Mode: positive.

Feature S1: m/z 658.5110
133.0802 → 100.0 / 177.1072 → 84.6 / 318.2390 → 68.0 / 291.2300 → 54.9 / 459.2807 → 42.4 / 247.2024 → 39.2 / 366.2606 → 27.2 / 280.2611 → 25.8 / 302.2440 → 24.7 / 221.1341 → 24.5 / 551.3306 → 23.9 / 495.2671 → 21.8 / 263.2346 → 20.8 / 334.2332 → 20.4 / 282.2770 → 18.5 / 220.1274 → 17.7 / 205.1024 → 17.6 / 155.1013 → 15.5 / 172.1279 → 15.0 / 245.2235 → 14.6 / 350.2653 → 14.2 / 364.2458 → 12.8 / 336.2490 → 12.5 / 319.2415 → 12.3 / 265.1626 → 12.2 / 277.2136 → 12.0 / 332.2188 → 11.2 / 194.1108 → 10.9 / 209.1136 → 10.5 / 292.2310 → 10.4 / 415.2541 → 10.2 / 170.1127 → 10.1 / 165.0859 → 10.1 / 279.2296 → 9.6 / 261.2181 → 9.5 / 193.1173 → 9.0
Best ion formula, uncertain: C33H72NO11+. The call may need more than this one scan. It comes off at 637 s.
Peaks:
205.1024 C16H13+
221.1341 C17H17+
245.2235 C18H29+
263.2346 C18H31O+
265.1626 C12H25O6+
277.2136 C18H29O2+
279.2296 C18H31O2+
280.2611 C18H34NO+
282.2770 C18H36NO+
291.2300 C19H31O2+
415.2541 C18H39O10+
459.2807 C20H43O11+

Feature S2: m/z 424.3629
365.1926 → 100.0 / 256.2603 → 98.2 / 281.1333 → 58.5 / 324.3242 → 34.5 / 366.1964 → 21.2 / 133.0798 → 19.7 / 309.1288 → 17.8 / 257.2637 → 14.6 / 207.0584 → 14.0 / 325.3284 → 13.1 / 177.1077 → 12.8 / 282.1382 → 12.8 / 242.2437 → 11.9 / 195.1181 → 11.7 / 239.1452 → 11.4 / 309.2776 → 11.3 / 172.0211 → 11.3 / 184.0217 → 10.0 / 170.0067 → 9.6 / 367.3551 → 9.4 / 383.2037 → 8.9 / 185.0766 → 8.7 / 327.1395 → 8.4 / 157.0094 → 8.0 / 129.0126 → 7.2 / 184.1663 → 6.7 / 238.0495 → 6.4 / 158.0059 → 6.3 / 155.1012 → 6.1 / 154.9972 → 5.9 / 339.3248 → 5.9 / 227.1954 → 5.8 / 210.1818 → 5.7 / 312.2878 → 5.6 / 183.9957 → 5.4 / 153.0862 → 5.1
Best ion formula, uncertain: C22H50NO6+. This scan alone may not settle the call. It comes off at 629 s.

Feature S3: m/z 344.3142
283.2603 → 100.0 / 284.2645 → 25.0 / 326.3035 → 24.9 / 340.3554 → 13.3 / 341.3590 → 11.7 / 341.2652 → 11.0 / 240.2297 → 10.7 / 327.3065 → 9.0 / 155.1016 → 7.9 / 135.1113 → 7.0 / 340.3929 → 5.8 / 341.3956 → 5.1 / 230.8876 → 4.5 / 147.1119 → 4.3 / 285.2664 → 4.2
Best ion formula, uncertain: C20H42NO3+. It comes off at 628 s.
Structure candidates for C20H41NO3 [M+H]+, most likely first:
N,N-bis(2-hydroxyethyl)hexadecanamide, CCCCCCCCCCCCCCCC(=O)N(CCO)CCO (13%)
something else (87%)
Peaks:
240.2297 C15H30NO+
283.2603 C18H35O2+ (C2H7NO lost)
326.3035 C20H40NO2+ (H2O lost)

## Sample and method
Organism or sample type: Aspergillus niger
Mass spectrometer: impact II
Study design: Aspergillus niger ATCC 1015 was grown in three different media (YPD, AF6 and EG:JM) to compare its metabolite profiles.
Run details: strain: ATCC 1015; medium: AF6
Project: Aspergillus niger ATCC 1015 in different media
Keywords: Aspergillus niger ATCC 1015, Aspergillus
Repository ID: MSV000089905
